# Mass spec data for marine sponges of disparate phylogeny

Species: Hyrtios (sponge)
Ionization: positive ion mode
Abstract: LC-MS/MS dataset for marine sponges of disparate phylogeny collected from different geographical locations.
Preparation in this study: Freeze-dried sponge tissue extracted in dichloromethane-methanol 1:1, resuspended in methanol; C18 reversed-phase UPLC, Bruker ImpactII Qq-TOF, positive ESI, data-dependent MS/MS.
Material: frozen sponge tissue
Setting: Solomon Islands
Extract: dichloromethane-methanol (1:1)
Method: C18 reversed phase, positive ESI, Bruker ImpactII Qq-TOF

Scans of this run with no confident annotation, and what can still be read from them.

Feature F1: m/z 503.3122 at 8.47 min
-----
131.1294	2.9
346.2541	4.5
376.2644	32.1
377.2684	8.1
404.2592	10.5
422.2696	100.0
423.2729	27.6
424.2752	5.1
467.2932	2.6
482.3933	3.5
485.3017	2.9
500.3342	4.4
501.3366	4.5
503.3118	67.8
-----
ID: Tentative composition C28H43N2O6+. Estimated probability 0.79.
Assigned peaks: 503.3118 = C28H43N2O6+ (precursor); 422.2696 = C27H36NO3+; 404.2592 = C27H34NO2+; 376.2644 = C26H34NO+

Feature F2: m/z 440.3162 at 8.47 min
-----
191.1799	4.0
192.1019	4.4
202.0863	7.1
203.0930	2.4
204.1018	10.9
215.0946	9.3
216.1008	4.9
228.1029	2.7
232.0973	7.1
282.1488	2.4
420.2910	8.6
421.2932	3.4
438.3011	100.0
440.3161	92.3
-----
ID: The ion is C28H42NO3+.

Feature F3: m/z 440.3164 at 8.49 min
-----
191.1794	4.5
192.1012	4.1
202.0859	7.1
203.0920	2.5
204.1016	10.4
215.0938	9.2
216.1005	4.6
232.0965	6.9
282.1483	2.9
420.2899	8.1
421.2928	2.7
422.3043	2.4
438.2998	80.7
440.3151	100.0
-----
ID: The ion is C28H42NO3+.

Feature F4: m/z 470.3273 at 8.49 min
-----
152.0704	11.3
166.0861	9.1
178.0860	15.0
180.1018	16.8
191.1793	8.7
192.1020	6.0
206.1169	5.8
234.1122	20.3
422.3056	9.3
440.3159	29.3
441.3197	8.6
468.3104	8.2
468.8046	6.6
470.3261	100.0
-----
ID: Tentative composition C29H44NO4+. Estimated probability 0.61.
Assigned peaks: 470.3261 = C29H44NO4+ (precursor); 440.3159 = C28H42NO3+; 422.3056 = C28H40NO2+; 234.1122 = C13H16NO3+; 206.1169 = C12H16NO2+; 192.1020 = C11H14NO2+; 180.1018 = C10H14NO2+; 178.0860 = C10H12NO2+; 166.0861 = C9H12NO2+; 152.0704 = C8H10NO2+

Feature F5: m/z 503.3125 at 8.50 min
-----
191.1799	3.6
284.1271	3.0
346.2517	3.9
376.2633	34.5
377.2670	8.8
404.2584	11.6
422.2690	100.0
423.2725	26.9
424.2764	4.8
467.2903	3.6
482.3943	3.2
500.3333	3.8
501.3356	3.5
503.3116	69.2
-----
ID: Tentative composition C28H43N2O6+. Estimated probability 0.79.
Assigned peaks: 503.3116 = C28H43N2O6+ (precursor); 422.2690 = C27H36NO3+; 404.2584 = C27H34NO2+; 376.2633 = C26H34NO+

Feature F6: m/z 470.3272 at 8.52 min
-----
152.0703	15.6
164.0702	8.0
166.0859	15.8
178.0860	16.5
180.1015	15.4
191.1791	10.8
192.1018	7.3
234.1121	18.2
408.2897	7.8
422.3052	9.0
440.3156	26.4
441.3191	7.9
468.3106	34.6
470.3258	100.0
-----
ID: Tentative composition C29H44NO4+. Estimated probability 0.61.
Assigned peaks: 470.3258 = C29H44NO4+ (precursor); 440.3156 = C28H42NO3+; 422.3052 = C28H40NO2+; 408.2897 = C27H38NO2+; 234.1121 = C13H16NO3+; 192.1018 = C11H14NO2+; 180.1015 = C10H14NO2+; 178.0860 = C10H12NO2+; 166.0859 = C9H12NO2+; 164.0702 = C9H10NO2+; 152.0703 = C8H10NO2+

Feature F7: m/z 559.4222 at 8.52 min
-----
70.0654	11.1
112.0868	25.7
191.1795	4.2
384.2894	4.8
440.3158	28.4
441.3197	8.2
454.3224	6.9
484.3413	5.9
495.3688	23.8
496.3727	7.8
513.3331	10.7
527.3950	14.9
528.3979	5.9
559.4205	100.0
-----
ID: Mass differences fit CH4O to 527.3950. Low-mass fragments fit 70.0654 C4H8N+. Formula candidates: C32H55N4O4+ 0.08. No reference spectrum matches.

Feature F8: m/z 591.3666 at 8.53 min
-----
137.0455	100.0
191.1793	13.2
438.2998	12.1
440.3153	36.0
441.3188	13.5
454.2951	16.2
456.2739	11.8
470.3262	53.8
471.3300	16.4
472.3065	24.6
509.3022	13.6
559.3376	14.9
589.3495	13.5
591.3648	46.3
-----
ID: Mass differences fit CH4O to 559.3376. Formula: undetermined. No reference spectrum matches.

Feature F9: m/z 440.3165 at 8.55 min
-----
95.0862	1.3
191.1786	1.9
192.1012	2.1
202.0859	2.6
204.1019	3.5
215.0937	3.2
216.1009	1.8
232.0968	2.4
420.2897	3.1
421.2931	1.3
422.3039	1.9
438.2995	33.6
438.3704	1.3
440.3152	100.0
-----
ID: The ion is C28H42NO3+.

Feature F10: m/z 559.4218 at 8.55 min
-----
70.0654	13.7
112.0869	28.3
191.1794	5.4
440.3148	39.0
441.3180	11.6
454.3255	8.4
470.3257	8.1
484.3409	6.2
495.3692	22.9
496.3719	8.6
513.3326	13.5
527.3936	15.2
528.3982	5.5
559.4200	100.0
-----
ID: Mass differences fit CH4O to 527.3936. Low-mass fragments fit 70.0654 C4H8N+. Formula: undetermined. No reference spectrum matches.

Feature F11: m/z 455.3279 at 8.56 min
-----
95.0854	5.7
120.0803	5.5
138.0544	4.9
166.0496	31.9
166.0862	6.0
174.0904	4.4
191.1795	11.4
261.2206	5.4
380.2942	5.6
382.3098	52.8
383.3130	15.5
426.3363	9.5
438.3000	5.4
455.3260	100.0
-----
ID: Mass differences fit NH3 to 438.3000, C2H5NO2 to 380.2942. Low-mass fragments fit 120.0803 C8H10N+, 95.0854 C7H11+. Formula candidates: C28H43N2O3+ 0.47. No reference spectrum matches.

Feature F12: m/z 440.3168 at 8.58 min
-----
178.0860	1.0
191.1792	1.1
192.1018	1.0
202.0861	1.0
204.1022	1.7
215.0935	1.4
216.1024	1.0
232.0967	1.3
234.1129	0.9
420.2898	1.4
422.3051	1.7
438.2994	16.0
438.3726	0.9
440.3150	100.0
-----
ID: The ion is C28H42NO3+.

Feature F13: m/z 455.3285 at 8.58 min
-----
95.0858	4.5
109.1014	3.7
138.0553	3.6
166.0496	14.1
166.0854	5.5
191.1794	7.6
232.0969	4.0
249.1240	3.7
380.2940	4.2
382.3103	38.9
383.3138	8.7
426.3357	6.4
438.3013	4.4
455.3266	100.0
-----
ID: Mass differences fit NH3 to 438.3013. Low-mass fragments fit 138.0553 C7H8NO2+, 109.1014 C8H13+, 95.0858 C7H11+. Formula candidates: C28H43N2O3+ 0.27. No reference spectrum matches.

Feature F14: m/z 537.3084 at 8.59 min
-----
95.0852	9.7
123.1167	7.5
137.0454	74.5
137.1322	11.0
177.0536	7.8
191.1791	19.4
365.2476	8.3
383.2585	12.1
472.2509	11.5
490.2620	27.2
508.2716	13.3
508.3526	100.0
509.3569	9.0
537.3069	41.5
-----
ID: Low-mass fragments fit 137.1322 C10H17+, 123.1167 C9H15+, 95.0852 C7H11+. Formula: undetermined. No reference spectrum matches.

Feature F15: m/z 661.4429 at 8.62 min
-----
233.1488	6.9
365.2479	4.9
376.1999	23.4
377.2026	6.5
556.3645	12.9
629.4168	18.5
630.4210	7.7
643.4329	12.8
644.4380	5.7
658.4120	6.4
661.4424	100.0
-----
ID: Mass differences fit H2O to 643.4329, CH4O to 629.4168. Formula candidates: C37H61N2O8+ 0.23. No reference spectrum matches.

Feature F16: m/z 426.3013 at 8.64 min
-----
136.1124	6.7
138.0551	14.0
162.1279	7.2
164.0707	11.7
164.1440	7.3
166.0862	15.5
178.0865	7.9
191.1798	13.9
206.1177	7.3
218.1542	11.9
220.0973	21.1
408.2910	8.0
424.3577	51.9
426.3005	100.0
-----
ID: Tentative composition C27H40NO3+. Estimated probability 0.63.
Assigned peaks: 426.3005 = C27H40NO3+ (precursor); 408.2910 = C27H38NO2+; 220.0973 = C12H14NO3+; 218.1542 = C14H20NO+; 206.1177 = C12H16NO2+; 178.0865 = C10H12NO2+; 166.0862 = C9H12NO2+; 164.0707 = C9H10NO2+; 162.1279 = C11H16N+; 138.0551 = C7H8NO2+; 136.1124 = C9H14N+

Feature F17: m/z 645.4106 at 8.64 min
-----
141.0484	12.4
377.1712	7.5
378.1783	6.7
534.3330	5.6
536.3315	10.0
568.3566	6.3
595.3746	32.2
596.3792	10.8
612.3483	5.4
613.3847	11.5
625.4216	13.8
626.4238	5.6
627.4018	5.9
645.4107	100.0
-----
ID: Mass differences fit H2O to 627.4018, CH4O to 613.3847. Formula: undetermined. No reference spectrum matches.

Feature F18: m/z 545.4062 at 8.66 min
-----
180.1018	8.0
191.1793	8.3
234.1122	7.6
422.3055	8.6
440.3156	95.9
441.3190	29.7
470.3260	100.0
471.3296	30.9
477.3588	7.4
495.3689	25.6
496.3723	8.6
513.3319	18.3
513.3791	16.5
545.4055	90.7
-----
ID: Mass differences fit CH4O to 513.3791. Formula candidates: C31H53N4O4+ 0.35. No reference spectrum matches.

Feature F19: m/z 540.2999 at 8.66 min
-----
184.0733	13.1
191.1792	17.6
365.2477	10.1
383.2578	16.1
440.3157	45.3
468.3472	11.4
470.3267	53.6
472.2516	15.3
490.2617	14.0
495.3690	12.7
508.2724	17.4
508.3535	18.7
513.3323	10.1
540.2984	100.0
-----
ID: Mass differences fit CH4O to 508.2724. Formula: undetermined. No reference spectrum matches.

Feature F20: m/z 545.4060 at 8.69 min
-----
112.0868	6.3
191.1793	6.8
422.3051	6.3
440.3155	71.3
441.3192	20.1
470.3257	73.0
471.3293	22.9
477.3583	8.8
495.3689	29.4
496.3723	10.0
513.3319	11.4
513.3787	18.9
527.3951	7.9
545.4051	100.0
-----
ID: Mass differences fit H2O to 527.3951, CH4O to 513.3787. Formula candidates: C31H53N4O4+ 0.39. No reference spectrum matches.

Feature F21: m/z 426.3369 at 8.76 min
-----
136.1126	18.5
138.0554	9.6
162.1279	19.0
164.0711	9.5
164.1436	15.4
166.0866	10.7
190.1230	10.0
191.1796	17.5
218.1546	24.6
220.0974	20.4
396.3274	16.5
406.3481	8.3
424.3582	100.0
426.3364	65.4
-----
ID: Mass differences fit CH2O to 396.3274. Low-mass fragments fit 166.0866 C9H12NO2+, 164.1436 C11H18N+, 162.1279 C11H16N+, 138.0554 C7H8NO2+, 136.1126 C9H14N+. Formula: undetermined. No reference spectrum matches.

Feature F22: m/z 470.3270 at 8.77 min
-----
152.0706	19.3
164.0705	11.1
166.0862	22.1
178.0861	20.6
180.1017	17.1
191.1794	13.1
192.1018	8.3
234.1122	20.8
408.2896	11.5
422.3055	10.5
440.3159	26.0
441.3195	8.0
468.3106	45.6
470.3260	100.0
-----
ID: Tentative composition C29H44NO4+. Estimated probability 0.61.
Assigned peaks: 470.3260 = C29H44NO4+ (precursor); 440.3159 = C28H42NO3+; 422.3055 = C28H40NO2+; 408.2896 = C27H38NO2+; 234.1122 = C13H16NO3+; 192.1018 = C11H14NO2+; 180.1017 = C10H14NO2+; 178.0861 = C10H12NO2+; 166.0862 = C9H12NO2+; 164.0705 = C9H10NO2+; 152.0706 = C8H10NO2+

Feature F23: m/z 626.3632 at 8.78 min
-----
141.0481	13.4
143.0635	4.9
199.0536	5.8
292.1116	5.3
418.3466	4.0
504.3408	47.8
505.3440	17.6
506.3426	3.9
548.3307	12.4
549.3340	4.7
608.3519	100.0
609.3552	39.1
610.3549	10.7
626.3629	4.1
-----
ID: Tentative composition C35H52N3O5S+. Estimated probability 0.51.
Assigned peaks: 626.3629 = C35H52N3O5S+ (precursor); 608.3519 = C35H50N3O4S+; 548.3307 = C33H46N3O2S+; 143.0635 = C6H11N2S+; 141.0481 = C6H9N2S+

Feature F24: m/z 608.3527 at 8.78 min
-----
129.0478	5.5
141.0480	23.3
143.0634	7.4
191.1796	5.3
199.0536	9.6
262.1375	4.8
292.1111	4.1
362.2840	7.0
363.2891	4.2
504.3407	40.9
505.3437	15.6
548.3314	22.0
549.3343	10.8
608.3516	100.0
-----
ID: Mass differences fit C2H4O2 to 548.3314. Formula: undetermined. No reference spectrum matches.

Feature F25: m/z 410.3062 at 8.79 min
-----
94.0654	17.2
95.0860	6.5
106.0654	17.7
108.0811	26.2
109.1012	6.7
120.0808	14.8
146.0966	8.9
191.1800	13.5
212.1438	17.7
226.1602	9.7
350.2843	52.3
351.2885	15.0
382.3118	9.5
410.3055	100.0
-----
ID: C27H40NO2+; most likely C27H39NO2 as [M+H]+. No structure assigned. Estimated probability 0.83.
Candidates for C27H39NO2 [M+H]+, with the chance of each: CC(=O)OC1CC2C3(C)CCCC(C)(C)C3CCC2(C)C2C=Cc3c[nH]cc3C12C (in silico), p=0.14; none of these, p=0.86
Assigned peaks: 410.3055 = C27H40NO2+ (precursor); 350.2843 = C25H36N+; 212.1438 = C15H18N+; 146.0966 = C10H12N+; 120.0808 = C8H10N+; 109.1012 = C8H13+; 108.0811 = C7H10N+; 106.0654 = C7H8N+; 95.0860 = C7H11+; 94.0654 = C6H8N+

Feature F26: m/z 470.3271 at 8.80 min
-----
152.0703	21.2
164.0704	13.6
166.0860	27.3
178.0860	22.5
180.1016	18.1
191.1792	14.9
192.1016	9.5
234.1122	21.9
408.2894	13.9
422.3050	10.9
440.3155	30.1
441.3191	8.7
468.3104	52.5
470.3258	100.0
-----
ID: Tentative composition C29H44NO4+. Estimated probability 0.61.
Assigned peaks: 470.3258 = C29H44NO4+ (precursor); 440.3155 = C28H42NO3+; 422.3050 = C28H40NO2+; 408.2894 = C27H38NO2+; 234.1122 = C13H16NO3+; 192.1016 = C11H14NO2+; 180.1016 = C10H14NO2+; 178.0860 = C10H12NO2+; 166.0860 = C9H12NO2+; 164.0704 = C9H10NO2+; 152.0703 = C8H10NO2+

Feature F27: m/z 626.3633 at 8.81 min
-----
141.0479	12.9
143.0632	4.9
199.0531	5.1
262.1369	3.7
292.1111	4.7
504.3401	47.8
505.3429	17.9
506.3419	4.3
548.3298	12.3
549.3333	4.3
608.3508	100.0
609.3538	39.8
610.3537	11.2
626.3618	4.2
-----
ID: Tentative composition C35H52N3O5S+. Estimated probability 0.51.
Assigned peaks: 626.3618 = C35H52N3O5S+ (precursor); 608.3508 = C35H50N3O4S+; 548.3298 = C33H46N3O2S+; 143.0632 = C6H11N2S+; 141.0479 = C6H9N2S+

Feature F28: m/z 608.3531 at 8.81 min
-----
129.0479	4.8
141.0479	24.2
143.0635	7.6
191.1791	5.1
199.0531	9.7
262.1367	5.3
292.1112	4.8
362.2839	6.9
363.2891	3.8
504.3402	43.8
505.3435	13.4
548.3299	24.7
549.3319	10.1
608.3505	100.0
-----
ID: Mass differences fit C2H4O2 to 548.3299. Formula: undetermined. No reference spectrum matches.

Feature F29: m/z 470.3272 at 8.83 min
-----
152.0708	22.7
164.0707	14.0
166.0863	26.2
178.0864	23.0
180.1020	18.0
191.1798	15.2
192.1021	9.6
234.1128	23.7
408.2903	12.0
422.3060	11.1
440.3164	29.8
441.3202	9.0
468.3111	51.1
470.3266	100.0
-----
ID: Tentative composition C29H44NO4+. Estimated probability 0.61.
Assigned peaks: 470.3266 = C29H44NO4+ (precursor); 440.3164 = C28H42NO3+; 422.3060 = C28H40NO2+; 408.2903 = C27H38NO2+; 234.1128 = C13H16NO3+; 192.1021 = C11H14NO2+; 180.1020 = C10H14NO2+; 178.0864 = C10H12NO2+; 166.0863 = C9H12NO2+; 164.0707 = C9H10NO2+; 152.0708 = C8H10NO2+
